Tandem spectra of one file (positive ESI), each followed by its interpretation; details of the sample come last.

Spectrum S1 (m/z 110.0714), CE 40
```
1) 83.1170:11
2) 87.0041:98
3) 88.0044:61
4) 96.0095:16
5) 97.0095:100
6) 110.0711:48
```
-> Ion formula C5H8N3+; adduct and structure open. A better scan would help confirm this. Much of the strong signal is not assigned to this ion. The spectrum may be mixed. Retention time: 1016 s.

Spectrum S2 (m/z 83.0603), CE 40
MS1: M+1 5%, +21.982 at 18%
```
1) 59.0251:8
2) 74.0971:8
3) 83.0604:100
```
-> Ion formula C4H7N2+; adduct and structure open. A better scan would help confirm this. Retention time: 1017 s.

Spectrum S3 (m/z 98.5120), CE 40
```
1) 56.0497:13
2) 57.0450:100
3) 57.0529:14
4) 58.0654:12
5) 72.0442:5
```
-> No confident match or formula. The spectrum may be mixed. Retention time: 1016 s.

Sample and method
Sample origin: Canis lupus familiaris
MS platform: Thermo Q Exactive Orbitrap
Sample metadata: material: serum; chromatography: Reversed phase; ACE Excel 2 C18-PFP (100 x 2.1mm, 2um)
Project: Canine Diabetes - Preliminary Evaluation of Testing Methods
